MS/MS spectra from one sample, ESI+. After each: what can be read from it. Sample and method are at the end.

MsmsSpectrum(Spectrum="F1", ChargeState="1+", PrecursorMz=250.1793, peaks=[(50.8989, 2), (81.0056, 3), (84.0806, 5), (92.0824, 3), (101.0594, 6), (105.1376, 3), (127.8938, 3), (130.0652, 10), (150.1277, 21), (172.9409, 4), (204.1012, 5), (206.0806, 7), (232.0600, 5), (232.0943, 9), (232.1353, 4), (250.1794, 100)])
Best ion formula, uncertain: C15H24NO2+. Eluted at 10.2 min.

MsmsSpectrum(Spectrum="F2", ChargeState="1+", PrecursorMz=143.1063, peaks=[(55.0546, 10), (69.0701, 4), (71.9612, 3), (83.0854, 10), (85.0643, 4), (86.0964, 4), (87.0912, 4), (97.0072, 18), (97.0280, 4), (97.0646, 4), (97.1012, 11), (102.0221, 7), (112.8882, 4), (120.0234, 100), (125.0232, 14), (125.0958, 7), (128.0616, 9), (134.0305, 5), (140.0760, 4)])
C8H15O2+; most likely C8H14O2 as [M+H]+. No structure assigned. Eluted at 10.3 min.

MsmsSpectrum(Spectrum="F3", ChargeState="1+", PrecursorMz=415.2332, peaks=[(70.0650, 16, "C4H8N+"), (72.0807, 9, "C4H10N+"), (86.0963, 31, "C5H12N+"), (89.0595, 20), (116.0704, 44, "C5H10NO2+"), (126.0913, 12, "C7H12NO+"), (130.0648, 17, "C9H8N+"), (133.0859, 10), (141.1019, 12, "C7H13N2O+"), (143.1173, 7, "C7H15N2O+"), (159.0914, 20, "C10H11N2+"), (171.1136, 7), (187.0861, 14, "C11H11N2O+"), (200.1424, 10, "C14H18N+"), (221.1282, 6, "C12H17N2O2+ loss of C10H14N2O2"), (227.1541, 12, "C15H19N2+ loss of C7H12N2O4"), (255.1492, 30, "C16H19N2O+ loss of C6H12N2O3"), (272.1752, 100, "C16H22N3O+ loss of C6H9NO3"), (283.1436, 10, "C17H19N2O2+ loss of C5H12N2O2"), (285.1434, 7), (300.1695, 31, "C17H22N3O2+ loss of C5H9NO2"), (379.2950, 8)])
C22H31N4O4+; most likely C22H30N4O4 as [M+H]+. No structure assigned. Likely class: Carboxylic acids and derivatives. Eluted at 10.3 min.
Ranked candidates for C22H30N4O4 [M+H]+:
  CCC(C)C(NC(=O)C(N)Cc1c[nH]c2ccccc12)C(=O)N1CCCC1C(=O)O 0.18
  CC(C)CC(N)C(=O)NC(Cc1c[nH]c2ccccc12)C(=O)N1CCCC1C(=O)O 0.17
  CCC(C)C(N)C(=O)NC(Cc1c[nH]c2ccccc12)C(=O)N1CCCC1C(=O)O 0.15
  CC(C)CC(NC(=O)C(N)Cc1c[nH]c2ccccc12)C(=O)N1CCCC1C(=O)O 0.15
  not listed 0.35

MsmsSpectrum(Spectrum="F4", ChargeState="1+", PrecursorMz=370.2325, peaks=[(53.9998, 6), (70.0654, 5, "C4H8N+"), (83.0857, 6, "C6H11+"), (84.0804, 8, "C5H10N+"), (86.0961, 10, "C5H12N+"), (92.0822, 12), (96.8766, 6), (116.0707, 11, "C5H10NO2+"), (124.0751, 7, "C7H10NO+"), (126.0911, 100, "C7H12NO+"), (154.9692, 6), (166.9858, 6), (186.1482, 8, "C10H20NO2+ loss of C8H12N2O3"), (310.1131, 7), (324.2270, 10, "C17H30N3O3+ loss of CH2O2"), (325.1756, 15, "C16H25N2O5+ loss of C2H7N")])
Best ion formula, uncertain: C18H32N3O5+. Eluted at 10.2 min.

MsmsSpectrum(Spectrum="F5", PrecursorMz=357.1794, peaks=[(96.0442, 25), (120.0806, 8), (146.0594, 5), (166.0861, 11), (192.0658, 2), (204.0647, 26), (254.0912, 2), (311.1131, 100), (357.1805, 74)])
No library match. No formula scored well. Small ions: 166.0861 C9H12NO2+, 120.0806 C8H10N+, 96.0442 C5H6NO+. Eluted at 10.2 min.

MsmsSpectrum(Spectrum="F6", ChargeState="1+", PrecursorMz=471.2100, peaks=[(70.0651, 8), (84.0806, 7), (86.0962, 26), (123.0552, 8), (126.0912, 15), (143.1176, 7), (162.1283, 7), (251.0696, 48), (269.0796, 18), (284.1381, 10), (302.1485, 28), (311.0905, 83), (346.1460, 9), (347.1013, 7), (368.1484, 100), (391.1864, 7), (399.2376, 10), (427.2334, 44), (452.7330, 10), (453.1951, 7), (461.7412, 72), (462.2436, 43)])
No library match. No formula scored well. Small ions: 143.1176 C7H15N2O+, 126.0912 C7H12NO+, 123.0552 C6H7N2O+, 86.0962 C5H12N+, 84.0806 C5H10N+, 70.0651 C4H8N+. Commonly read as 86.0962 (leucine or isoleucine immonium), though other structures fit. Eluted at 10.2 min.

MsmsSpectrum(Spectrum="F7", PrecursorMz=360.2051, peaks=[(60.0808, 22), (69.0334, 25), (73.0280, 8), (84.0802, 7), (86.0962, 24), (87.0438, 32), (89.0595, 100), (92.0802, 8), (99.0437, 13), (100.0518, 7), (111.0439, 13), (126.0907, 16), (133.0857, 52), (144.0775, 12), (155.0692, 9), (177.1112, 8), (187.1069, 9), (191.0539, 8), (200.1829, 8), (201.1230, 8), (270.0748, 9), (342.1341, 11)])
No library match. No formula scored well. Small ions: 133.0857 C6H13O3+, 126.0907 C7H12NO+, 111.0439 C6H7O2+, 99.0437 C5H7O2+, 89.0595 C4H9O2+, 87.0438 C4H7O2+, 86.0962 C5H12N+, 84.0802 C5H10N+, 73.0280 C3H5O2+, 69.0334 C4H5O+, 60.0808 C3H10N+. Commonly read as 133.0857 (polyethylene glycol unit), 89.0595 (polyethylene glycol unit), 86.0962 (leucine or isoleucine immonium), though other structures fit. Eluted at 10.2 min.

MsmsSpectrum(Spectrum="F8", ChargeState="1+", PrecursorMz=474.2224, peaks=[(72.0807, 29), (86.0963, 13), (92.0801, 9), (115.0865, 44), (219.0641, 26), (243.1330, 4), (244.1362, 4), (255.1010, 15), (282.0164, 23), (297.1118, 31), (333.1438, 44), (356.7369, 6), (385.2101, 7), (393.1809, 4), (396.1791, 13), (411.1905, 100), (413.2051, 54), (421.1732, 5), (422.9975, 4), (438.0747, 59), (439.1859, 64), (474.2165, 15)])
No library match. No formula scored well. Neutral losses: H2O + NH3 to 439.1859. Small ions: 115.0865 C5H11N2O+, 86.0963 C5H12N+, 72.0807 C4H10N+. Eluted at 10.2 min.

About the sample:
Source: Homo sapiens
Preparation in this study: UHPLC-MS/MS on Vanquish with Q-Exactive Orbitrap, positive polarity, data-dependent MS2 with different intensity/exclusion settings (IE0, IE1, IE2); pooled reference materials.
Treatment: omnivore diet
Material: stool
Extract: wet
Method: LC-MS/MS positive, data-dependent MS2 setting IE2
Title: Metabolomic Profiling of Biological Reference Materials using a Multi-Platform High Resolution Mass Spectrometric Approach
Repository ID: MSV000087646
